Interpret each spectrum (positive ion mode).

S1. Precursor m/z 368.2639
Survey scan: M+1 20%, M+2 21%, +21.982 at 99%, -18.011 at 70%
59.0502[0.127] <C3H7O+>; 63.9343[0.028]; 101.0604[1.000] <C5H9O2+>; 113.0606[0.083] <C6H9O2+>; 301.7975[0.089]; 351.2408[0.042] <C17H35O7+ (NH3 lost)>
Interpretation: Ion formula probably C17H38NO7+. RT 0.6 min. CE 40.

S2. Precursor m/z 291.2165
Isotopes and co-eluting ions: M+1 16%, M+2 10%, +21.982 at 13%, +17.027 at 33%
53.9646[0.023]; 53.9986[0.024]; 57.0344[1.000] <C3H5O+>; 59.0500[0.244] <C3H7O+>; 69.0709[0.032]; 81.0709[0.067] <C6H9+>; 99.0814[0.107] <C6H11O+ (C9H20O4 lost)>; 115.0761[0.076] <C6H11O2+ (C9H20O3 lost)>; 157.1228[0.158] <C9H17O2+ (C6H14O3 lost)>; 164.8098[0.030]; 228.9831[0.025]; 230.9381[0.025]; 273.1895[0.032]; 273.9391[0.026]; 274.2170[0.083]
Interpretation: Tentatively C=CCOCC(C)OCC(C)OCC(C)OCC(C)O or a related isomer (C15H30O5, [M+H]+). RT 0.6 min. CE 40.
Candidates for C15H30O5 [M+H]+, with the chance of each: C=CCOCC(C)OCC(C)OCC(C)OCC(C)O (0.40) | 2-[2-[2-(2-prop-2-enoxypropoxy)propoxy]propoxy]propan-1-ol, C=CCOC(C)COC(C)COC(C)COC(C)CO (0.18) | none of these (0.42)

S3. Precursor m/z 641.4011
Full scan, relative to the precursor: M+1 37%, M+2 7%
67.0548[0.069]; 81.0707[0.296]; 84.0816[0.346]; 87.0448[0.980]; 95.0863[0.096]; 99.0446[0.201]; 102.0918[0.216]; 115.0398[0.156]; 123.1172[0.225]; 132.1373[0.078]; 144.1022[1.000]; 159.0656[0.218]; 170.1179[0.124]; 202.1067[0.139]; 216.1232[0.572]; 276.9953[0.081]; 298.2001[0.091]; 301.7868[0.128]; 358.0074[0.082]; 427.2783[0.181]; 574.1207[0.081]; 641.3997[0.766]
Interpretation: Small ions: 123.1172 C9H15+, 115.0398 C5H7O3+, 102.0918 C5H12NO+, 99.0446 C5H7O2+, 95.0863 C7H11+, 87.0448 C4H7O2+, 84.0816 C5H10N+, 81.0707 C6H9+, 67.0548 C5H7+. Often a marker: 84.0816 (lysine or pipecolate immonium); isomers are possible. RT 0.6 min. CE 40.

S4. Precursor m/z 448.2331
69.0344[0.029]; 81.0345[0.037]; 83.0509[0.026]; 88.1129[0.064]; 97.0658[0.053] <C6H9O+>; 99.0447[0.034]; 102.0897[0.024]; 105.0706[0.072] <C8H9+>; 107.0865[0.040] <C8H11+>; 123.0812[0.054] <C8H11O+>; 127.9487[0.025]; 133.0652[1.000] <C9H9O+>; 134.0684[0.179]; 151.0755[0.040] <C9H11O2+>; 226.9145[0.025]; 259.9509[0.026]; 279.1223[0.055]; 297.1334[0.312]; 301.7966[0.071]; 317.0278[0.027]; 360.8630[0.026]
Interpretation: Ion C24H34NO7+, likely [M+NH4]+ of C24H30O7; structure open. Likely class: Benzene and substituted derivatives. The spectrum may be mixed. RT 0.7 min. CE 40.

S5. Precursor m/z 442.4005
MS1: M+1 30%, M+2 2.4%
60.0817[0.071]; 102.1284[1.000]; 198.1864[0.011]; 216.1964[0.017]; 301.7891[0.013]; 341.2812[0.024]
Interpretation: Candidate ion formulas, none certain: C25H52N3O3+ (score 0.84, explains 71%). Top candidate: [M+H]+ of C25H51N3O3. Under C25H52N3O3+: assigned ions: 102.1284 C6H16N+, 60.0817 C3H10N+. RT 0.8 min. CE 40.

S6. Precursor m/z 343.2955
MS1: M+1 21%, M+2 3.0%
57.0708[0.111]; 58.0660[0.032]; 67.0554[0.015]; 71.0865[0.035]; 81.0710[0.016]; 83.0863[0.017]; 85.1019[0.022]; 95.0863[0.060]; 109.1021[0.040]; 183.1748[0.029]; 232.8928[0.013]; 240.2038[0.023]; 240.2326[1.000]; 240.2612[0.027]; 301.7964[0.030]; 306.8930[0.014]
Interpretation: Ion formula C19H39N2O3+; adduct and structure open. RT 0.7 min. CE 40.

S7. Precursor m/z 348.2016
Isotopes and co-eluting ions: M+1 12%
69.0344[0.109] <C4H5O+>; 70.9696[0.019]; 113.0603[1.000] <C6H9O2+>; 301.7840[0.035]
Interpretation: Tentatively Tetraethylene glycol dimethacrylate, C=C(C)C(=O)OCCOCCOCCOCCOC(=O)C(=C)C or a related isomer (C16H26O7, [M+NH4]+). RT 0.7 min. CE 40.
Candidates for C16H26O7 [M+NH4]+, with the chance of each: Tetraethylene glycol dimethacrylate, C=C(C)C(=O)OCCOCCOCCOCCOC(=O)C(=C)C (0.33) | none of these (0.67)

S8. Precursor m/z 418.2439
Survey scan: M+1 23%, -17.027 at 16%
55.0551[0.484] <C4H7+>; 74.0978[0.098]; 83.0503[0.122] <C5H7O+>; 88.1130[0.156]; 97.0657[0.192] <C6H9O+>; 99.0447[0.138] <C5H7O2+>; 101.0603[0.539] <C5H9O2+>; 102.1285[0.110]; 111.0446[0.774] <C6H7O2+>; 126.0700[0.104]; 129.0550[0.676] <C6H9O3+>; 147.0654[0.217] <C6H11O4+>; 183.1022[0.251] <C10H15O3+>; 201.1122[1.000]; 301.7879[0.269]; 329.1609[0.133] <C16H25O7+ (C4H11NO lost)>; 401.2178[0.627]
Interpretation: Ion formula C20H36NO8+; adduct and structure open. RT 0.7 min. CE 40.

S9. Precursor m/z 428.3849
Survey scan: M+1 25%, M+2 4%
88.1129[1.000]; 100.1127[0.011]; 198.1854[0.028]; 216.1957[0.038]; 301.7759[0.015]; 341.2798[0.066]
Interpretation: Small ions: 88.1129 C5H14N+. Candidate ion formulas, none certain: C24H50N3O3+ (score 0.68, explains 60%). Top candidate: [M+H]+ of C24H49N3O3. RT 0.8 min. CE 40.

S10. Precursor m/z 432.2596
74.0972[0.233]; 85.0656[0.143] <C5H9O+>; 88.1128[1.000]; 89.0605[0.225] <C4H9O2+>; 95.0861[0.138] <C7H11+>; 97.0656[0.258] <C6H9O+>; 99.0444[0.174] <C5H7O2+>; 102.1284[0.326]; 123.0813[0.172] <C8H11O+>; 126.8341[0.138]; 133.0866[0.139] <C6H13O3+>; 135.1176[0.139] <C10H15+>; 301.7862[0.271]; 402.7915[0.140]
Interpretation: Ion formula probably C21H38NO8+. This spectrum alone may not be enough to confirm it. The spectrum may be mixed. RT 0.6 min. CE 40.

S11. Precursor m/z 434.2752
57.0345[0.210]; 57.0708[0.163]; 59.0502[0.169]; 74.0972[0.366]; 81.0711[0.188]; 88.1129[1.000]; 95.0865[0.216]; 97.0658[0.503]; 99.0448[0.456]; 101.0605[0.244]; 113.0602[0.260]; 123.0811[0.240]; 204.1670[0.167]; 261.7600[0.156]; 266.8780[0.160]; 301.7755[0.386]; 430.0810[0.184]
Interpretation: Candidate ion formulas, none certain: C21H40NO8+ (score 0.84, explains 56%). Under C21H40NO8+: assigned ions: 123.0811 C8H11O+, 113.0602 C6H9O2+, 101.0605 C5H9O2+, 99.0448 C5H7O2+, 97.0658 C6H9O+, 95.0865 C7H11+, 88.1129 C5H14N+, 81.0711 C6H9+, 74.0972 C4H12N+, 59.0502 C3H7O+, 57.0708 C4H9+, 57.0345 C3H5O+. The spectrum may be mixed. RT 0.6 min. CE 40.

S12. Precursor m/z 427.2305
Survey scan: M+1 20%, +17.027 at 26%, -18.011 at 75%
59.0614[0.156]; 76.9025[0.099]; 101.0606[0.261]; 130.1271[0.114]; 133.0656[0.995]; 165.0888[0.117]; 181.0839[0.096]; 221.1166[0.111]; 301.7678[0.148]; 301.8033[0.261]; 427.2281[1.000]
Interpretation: Small ions: 101.0606 C5H9O2+. Candidate ion formulas, none certain: C20H36NaO8+ (score 0.14, explains 42%). RT 0.7 min. CE 40.

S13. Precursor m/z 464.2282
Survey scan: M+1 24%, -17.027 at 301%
57.0706[0.277] <C4H9+>; 79.0907[0.238]; 88.1131[0.403]; 133.0653[1.000] <C9H9O+>; 301.7903[0.421]; 349.8297[0.264]
Interpretation: Ion formula probably C24H34NO8+. This ion alone may not settle the call. RT 0.7 min. CE 40.

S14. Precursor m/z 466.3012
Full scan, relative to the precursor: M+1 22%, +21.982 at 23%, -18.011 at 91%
55.0552[0.331] <C4H7+>; 71.0505[0.356] <C4H7O+>; 74.0980[0.257]; 83.0497[0.381] <C5H7O+>; 88.1132[0.981] <C5H14N+>; 91.9878[0.234]; 95.0864[0.348] <C7H11+>; 97.0658[0.788] <C6H9O+>; 99.0451[1.000] <C5H7O2+>; 113.0607[0.545] <C6H9O2+>; 117.9678[0.259]; 123.0812[0.526] <C8H11O+>; 141.0919[0.247] <C8H13O2+>; 157.0717[0.307]; 157.0863[0.543] <C8H13O3+>; 159.0596[0.294]; 169.1838[0.275]; 180.1102[0.274]; 251.8172[0.278]; 337.0223[0.307]
Interpretation: Ion formula probably C22H44NO9+. This ion alone may not settle the call. RT 0.6 min. CE 40.

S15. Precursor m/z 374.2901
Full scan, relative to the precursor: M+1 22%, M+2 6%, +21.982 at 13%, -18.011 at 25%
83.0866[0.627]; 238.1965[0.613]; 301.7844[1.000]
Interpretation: Ion formula probably C20H40NO5+. Much of the strong signal is not assigned to this ion. RT 0.7 min. CE 40.

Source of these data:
Organism or sample type: Homo sapiens; Rickettsia parkeri
Mass spectrometer: Thermo Q Exactive HF hybrid Orbitrap
Time: 4 days
Strain: A549
Material: A549 cells
Treatment: Rickettsia parkeri infection
Study: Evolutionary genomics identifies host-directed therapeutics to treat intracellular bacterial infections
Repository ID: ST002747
